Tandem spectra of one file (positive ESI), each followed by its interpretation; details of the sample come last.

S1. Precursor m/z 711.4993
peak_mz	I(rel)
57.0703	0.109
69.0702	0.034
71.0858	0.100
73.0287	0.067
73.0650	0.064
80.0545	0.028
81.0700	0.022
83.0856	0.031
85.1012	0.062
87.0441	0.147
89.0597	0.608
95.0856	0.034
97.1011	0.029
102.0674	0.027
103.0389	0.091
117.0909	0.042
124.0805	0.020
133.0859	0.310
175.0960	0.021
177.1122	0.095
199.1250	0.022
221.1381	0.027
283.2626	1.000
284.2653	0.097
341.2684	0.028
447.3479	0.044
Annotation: Fragments with one fitting formula: 103.0389 C4H7O3+, 89.0597 C4H9O2+, 87.0441 C4H7O2+, 71.0858 C5H11+, 57.0703 C4H9+. Candidate ion formulas, none certain: C35H71N2O12+ (score 0.09, explains 89%). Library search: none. RT 475 s.

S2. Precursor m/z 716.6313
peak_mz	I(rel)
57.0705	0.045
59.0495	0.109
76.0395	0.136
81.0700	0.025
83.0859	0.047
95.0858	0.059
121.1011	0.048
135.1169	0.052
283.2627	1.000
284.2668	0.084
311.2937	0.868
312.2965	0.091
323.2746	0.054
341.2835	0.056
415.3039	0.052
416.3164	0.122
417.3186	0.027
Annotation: Fragments with one fitting formula: 135.1169 C10H15+, 95.0858 C7H11+, 76.0395 C2H6NO2+, 59.0495 C3H7O+. Candidate ion formulas, none certain: C49H82NO2+ (score 0.31, explains 78%). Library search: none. RT 566 s.

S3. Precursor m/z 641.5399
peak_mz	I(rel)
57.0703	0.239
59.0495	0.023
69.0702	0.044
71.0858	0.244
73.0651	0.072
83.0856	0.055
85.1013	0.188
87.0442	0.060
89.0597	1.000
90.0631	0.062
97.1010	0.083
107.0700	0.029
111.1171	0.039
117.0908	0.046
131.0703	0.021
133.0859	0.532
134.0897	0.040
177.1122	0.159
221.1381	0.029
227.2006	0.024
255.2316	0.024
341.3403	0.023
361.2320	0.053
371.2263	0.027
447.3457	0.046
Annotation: Ion C34H74NO9+, likely [M+NH4]+ of C34H70O9; structure open. What was isolated is the M+1 isotope of that ion. (p = 0.87). RT 536 s.

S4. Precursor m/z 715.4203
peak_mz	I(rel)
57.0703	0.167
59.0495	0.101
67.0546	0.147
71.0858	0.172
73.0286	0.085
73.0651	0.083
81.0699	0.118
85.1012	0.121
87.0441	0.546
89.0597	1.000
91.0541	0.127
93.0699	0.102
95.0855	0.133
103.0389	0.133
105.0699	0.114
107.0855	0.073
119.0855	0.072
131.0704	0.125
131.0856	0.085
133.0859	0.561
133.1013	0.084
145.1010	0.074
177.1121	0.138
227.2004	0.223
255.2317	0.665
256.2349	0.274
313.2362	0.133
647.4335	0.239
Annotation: Fragments with one fitting formula: 89.0597 C4H9O2+, 87.0441 C4H7O2+, 71.0858 C5H11+, 67.0546 C5H7+, 57.0703 C4H9+. Formula: undetermined. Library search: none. RT 438 s.

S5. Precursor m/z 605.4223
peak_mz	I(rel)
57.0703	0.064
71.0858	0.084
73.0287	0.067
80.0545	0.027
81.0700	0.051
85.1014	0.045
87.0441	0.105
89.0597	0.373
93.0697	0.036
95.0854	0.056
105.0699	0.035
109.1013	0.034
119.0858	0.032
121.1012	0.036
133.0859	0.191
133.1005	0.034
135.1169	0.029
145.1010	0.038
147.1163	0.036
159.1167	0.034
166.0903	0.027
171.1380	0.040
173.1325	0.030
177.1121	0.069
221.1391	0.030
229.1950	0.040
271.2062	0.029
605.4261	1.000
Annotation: Tentatively Polidocanol, CCCCCCCCCCCCOCCOCCOCCOCCOCCOCCOCCOCCOCCO or a related isomer (C30H62O10, [M+Na]+). This ion alone may not settle the call. (p = 0.66). RT 362 s.

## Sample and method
Species: Homo sapiens
Mass spectrometer: Q Exactive
Study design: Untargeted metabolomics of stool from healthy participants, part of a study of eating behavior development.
Clinical group: healthy
Material: stool
Extract: ethanol-water (9:1)
Method: C18 RP-UHPLC, Q Exactive, positive mode
Title: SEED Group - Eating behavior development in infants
Tags: Metabolomics
